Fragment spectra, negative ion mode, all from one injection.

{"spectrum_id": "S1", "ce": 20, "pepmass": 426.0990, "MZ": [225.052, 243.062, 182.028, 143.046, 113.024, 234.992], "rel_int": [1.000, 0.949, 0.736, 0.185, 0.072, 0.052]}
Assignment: Ranked ion formulas (unconfirmed): C17H20N3O8S- (91% of fragment height); C14H24N3O8S2- (94% of fragment height). The first would be C17H21N3O8S as [M-H]-. Under C17H20N3O8S-: fragment formulas: 243.062 C9H11N2O6-, 234.992 C7H7O7S-, 225.052 C9H9N2O5-, 182.028 C8H8NO2S-, 143.046 C5H7N2O3-, 113.024 C5H5O3-. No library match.

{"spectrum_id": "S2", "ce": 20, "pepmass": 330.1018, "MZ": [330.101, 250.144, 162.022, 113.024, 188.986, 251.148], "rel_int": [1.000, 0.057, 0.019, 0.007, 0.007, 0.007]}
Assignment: Best ion formula, uncertain: C14H20NO6S-. (p = 0.71).
Fragment ions: 113.024 = C5H5O3-; 162.022 = C5H8NO3S- (loss of C9H12O3); 188.986 = C6H5O5S- (loss of C8H15NO); 250.144 = C14H20NO3- (loss of SO3); 330.101 = C14H20NO6S- (precursor)

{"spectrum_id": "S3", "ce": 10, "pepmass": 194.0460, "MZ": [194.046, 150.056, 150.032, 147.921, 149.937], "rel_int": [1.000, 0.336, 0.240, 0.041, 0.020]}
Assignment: [M-H]- of C9H9NO4; best candidate, uncertain: Salicyluric acid, O=C(O)CNC(=O)c1ccccc1O. (p = 0.53).
Possible structures for C9H9NO4 [M-H]- (probability): Salicyluric acid, O=C(O)CNC(=O)c1ccccc1O (0.53); not listed (0.47)
Fragment ions: 150.032 = C8H6O3-•; 150.056 = C8H8NO2- (loss of CO2); 194.046 = C9H8NO4- (precursor)

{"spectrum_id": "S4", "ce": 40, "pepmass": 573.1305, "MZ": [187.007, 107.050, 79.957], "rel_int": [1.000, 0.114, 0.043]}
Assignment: Ranked ion formulas (unconfirmed): C24H29O14S- (100% of fragment height). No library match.

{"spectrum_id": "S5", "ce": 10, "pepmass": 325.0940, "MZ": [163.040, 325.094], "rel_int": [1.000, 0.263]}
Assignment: Ion C15H17O8-, likely [M-H]- of C15H18O8; structure open. (p = 0.85).
Possible structures for C15H18O8 [M-H]- (probability): O=C(C=C(O)c1ccccc1)OC1OC(CO)C(O)C(O)C1O (0.18); O=C(O)C=Cc1ccc(OC2OC(CO)C(O)C(O)C2O)cc1 (0.07); O=C(O)C=Cc1ccccc1OC1OC(CO)C(O)C(O)C1O (0.07); Coumaroyl Hexoside, O=C(C=Cc1ccc(O)cc1)OC1OC(CO)C(O)C(O)C1O (0.05); O=C(C=Cc1cccc(O)c1)OC1OC(CO)C(O)C(O)C1O (in silico) (0.03); not listed (0.60)
Fragment ions: 163.040 = C9H7O3- (loss of C6H10O5); 325.094 = C15H17O8- (precursor)

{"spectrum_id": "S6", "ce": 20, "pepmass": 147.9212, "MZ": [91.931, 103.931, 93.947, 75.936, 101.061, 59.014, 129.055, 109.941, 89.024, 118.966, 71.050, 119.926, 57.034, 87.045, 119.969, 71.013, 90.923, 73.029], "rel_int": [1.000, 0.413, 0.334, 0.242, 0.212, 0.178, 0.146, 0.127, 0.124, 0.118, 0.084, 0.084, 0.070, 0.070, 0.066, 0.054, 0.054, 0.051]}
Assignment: Likely inorganic or metal-containing ion. (p = 0.80).

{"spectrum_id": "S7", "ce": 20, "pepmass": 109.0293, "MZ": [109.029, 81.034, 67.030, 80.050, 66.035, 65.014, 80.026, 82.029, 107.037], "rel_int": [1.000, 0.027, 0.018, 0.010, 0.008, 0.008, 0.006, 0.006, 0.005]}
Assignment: [M-H]- of C6H6O2; best candidate, uncertain: Hydroquinone, Oc1ccc(O)cc1.

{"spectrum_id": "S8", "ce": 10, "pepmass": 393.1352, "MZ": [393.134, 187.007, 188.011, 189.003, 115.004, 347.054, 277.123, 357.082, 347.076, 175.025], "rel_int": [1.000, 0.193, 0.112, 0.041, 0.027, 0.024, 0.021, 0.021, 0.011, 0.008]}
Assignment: Fragments with one fitting formula: 115.004 C4H3O4-. Ranked ion formulas (unconfirmed): C15H25N2O8S- (72% of fragment height). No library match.

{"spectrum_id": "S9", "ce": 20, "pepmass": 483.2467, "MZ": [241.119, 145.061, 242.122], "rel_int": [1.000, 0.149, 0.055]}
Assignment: Best ion formula, uncertain: C22H35N4O8-. A better scan would help confirm this. (p = 0.86).
Fragment ions: 145.061 = C5H9N2O3-; 241.119 = C11H17N2O4-

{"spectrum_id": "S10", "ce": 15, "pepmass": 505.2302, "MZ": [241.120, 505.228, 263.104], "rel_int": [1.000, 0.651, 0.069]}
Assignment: Best ion formula, uncertain: C22H34N4NaO8-. This ion alone may not settle the call. (p = 0.84).

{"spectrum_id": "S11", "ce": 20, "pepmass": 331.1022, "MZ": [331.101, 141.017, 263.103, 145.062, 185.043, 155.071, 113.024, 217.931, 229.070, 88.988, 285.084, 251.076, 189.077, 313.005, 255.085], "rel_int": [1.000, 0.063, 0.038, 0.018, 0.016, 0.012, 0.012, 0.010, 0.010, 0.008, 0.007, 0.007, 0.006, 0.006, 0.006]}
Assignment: Neutral losses: C6H10O4 to 185.043. Fragments with one fitting formula: 113.024 C5H5O3-. No formula scored well. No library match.

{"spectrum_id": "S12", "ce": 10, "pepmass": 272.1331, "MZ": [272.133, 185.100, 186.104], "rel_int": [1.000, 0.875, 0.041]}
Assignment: Ion C13H22NO3S-, likely [M-H]- of C13H23NO3S; structure open. (p = 0.88).
Possible structures for C13H23NO3S [M-H]- (probability): CC1(C)C2CC(O)C(CSCC(N)C(=O)O)C1C2 (0.09); CC1(C)C2CC(SCC(N)C(=O)O)C(CO)C1C2 (0.06); CC1(O)CC2C(CC1SCC(N)C(=O)O)C2(C)C (0.06); not listed (0.79)
Fragment ions: 185.100 = C10H17OS- (loss of C3H5NO2); 272.133 = C13H22NO3S- (precursor)

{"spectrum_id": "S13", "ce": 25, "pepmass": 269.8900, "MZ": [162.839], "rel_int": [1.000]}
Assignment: Likely inorganic or metal-containing ion. A better scan would help confirm this. (p = 0.76).

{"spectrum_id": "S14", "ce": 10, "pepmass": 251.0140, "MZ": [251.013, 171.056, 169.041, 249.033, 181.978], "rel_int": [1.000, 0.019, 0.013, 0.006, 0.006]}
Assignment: Ion C10H7N2O4S-, likely [M-H]- of C10H8N2O4S; structure open. (p = 0.84).
Possible structures for C10H8N2O4S [M-H]- (probability): 5-amino-3-imino-4-oxonaphthalene-2-sulfonic acid, N=C1C(=O)c2c(N)cccc2C=C1S(=O)(=O)O (0.26); 7-amino-3-imino-4-oxonaphthalene-2-sulfonic acid, N=C1C(=O)c2ccc(N)cc2C=C1S(=O)(=O)O (0.06); 4-diazenyl-3-hydroxynaphthalene-1-sulfonic acid, N=Nc1c(O)cc(S(=O)(=O)O)c2ccccc12 (0.05); 6-diazenyl-5-hydroxynaphthalene-1-sulfonic acid, N=Nc1ccc2c(S(=O)(=O)O)cccc2c1O (0.04); not listed (0.59)
Fragment ions: 171.056 = C10H7N2O- (loss of SO3); 251.013 = C10H7N2O4S- (precursor)

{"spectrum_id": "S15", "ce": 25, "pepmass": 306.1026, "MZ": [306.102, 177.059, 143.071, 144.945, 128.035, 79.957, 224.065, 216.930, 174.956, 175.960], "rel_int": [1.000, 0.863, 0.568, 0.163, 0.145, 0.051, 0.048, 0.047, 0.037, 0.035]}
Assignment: Best ion formula, uncertain: C12H20NO6S-. (p = 0.53).
Fragment ions: 128.035 = C5H6NO3- (loss of C7H14O3S); 143.071 = C7H11O3- (loss of C5H9NO3S); 177.059 = C7H13O3S- (loss of C5H7NO3); 306.102 = C12H20NO6S- (precursor)

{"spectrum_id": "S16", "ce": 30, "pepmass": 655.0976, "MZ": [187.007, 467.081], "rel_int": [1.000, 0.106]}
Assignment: Ranked ion formulas (unconfirmed): C27H27O17S- (100% of fragment height). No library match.

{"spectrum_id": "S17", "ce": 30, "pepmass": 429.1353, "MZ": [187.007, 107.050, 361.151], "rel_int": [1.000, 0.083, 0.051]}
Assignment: Ranked ion formulas (unconfirmed): C18H25N2O8S- (84% of fragment height). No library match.

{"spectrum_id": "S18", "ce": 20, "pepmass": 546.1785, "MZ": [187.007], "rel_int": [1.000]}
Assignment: Ranked ion formulas (unconfirmed): C27H32NO9S- (88% of fragment height). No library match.

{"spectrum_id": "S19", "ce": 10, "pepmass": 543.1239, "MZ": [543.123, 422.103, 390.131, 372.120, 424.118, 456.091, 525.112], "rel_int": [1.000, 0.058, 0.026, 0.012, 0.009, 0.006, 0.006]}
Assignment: Ranked ion formulas (unconfirmed): C29H23N2O7S- (100% of fragment height). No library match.

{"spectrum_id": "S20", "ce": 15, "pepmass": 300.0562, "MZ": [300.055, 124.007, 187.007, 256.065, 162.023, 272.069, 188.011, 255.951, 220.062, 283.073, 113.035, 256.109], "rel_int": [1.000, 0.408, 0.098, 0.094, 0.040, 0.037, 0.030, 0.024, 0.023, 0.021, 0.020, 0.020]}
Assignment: Neutral losses: CO2 to 256.065. Ranked ion formulas (unconfirmed): C12H14NO6S- (66% of fragment height). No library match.

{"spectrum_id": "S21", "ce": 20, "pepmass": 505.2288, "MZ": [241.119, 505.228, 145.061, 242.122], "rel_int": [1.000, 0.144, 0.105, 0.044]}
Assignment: Best ion formula, uncertain: C22H34N4NaO8-. This ion alone may not settle the call. (p = 0.85).
Fragment ions: 145.061 = C5H9N2O3-; 241.119 = C11H17N2O4-; 505.228 = C22H34N4NaO8- (precursor)

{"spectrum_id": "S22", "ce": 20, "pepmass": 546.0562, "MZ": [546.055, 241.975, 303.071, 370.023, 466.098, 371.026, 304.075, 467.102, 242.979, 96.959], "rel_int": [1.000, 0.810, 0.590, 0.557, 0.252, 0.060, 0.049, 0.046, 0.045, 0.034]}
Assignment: Neutral losses: SO3 to 466.098, C6H8O6 to 370.023. Ranked ion formulas (unconfirmed): C15H22N3O15P2- (96% of fragment height). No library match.

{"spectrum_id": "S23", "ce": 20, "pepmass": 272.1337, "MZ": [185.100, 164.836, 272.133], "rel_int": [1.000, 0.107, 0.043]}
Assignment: Best ion formula, uncertain: C13H22NO3S-. (p = 0.66).
Fragment ions: 185.100 = C10H17OS- (loss of C3H5NO2); 272.133 = C13H22NO3S- (precursor)

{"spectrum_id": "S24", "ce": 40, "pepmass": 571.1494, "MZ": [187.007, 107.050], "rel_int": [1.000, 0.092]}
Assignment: Ranked ion formulas (unconfirmed): C25H31O13S- (100% of fragment height). The first would be C25H32O13S as [M-H]-. Under C25H31O13S-: main product ions: 187.007 C7H7O4S-, 107.050 C7H7O-. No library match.

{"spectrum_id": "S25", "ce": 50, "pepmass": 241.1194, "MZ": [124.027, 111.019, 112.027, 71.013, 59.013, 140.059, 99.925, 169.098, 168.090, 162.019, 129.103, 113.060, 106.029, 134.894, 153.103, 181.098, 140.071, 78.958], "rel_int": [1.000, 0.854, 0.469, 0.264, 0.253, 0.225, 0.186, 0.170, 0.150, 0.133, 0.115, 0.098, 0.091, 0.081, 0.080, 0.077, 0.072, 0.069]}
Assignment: Best ion formula, uncertain: C11H17N2O4-. (p = 0.58).
Possible structures for C11H18N2O4 [M-H]- (probability): CC(C)CC1NC(=O)C(CCC(=O)O)NC1=O (0.13); CCCCC1(C)NC(=O)N(C(C)C(=O)O)C1=O (0.06); CC(C)CC1OC(=O)CN(C)C(=O)CNC1=O (in silico) (0.05); not listed (0.76)
Fragment ions: 59.013 = C2H3O2- (loss of C9H14N2O2); 71.013 = C3H3O2- (loss of C8H14N2O2); 106.029 = C6H4NO- (loss of C5H13NO3); 111.019 = C4H3N2O2- (loss of C7H14O2); 112.027 = C4H4N2O2-•; 113.060 = C6H9O2- (loss of C5H8N2O2); 124.027 = C5H4N2O2-•; 129.103 = C6H13N2O- (loss of C5H4O3); 140.059 = C6H8N2O2-•; 140.071 = C7H10NO2- (loss of C4H7NO2); 153.103 = C8H13N2O- (loss of C3H4O3); 168.090 = C8H12N2O2-•; 169.098 = C8H13N2O2- (loss of C3H4O2); 181.098 = C9H13N2O2- (loss of C2H4O2)

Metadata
Organism listed for the study: Homo sapiens
Dataset: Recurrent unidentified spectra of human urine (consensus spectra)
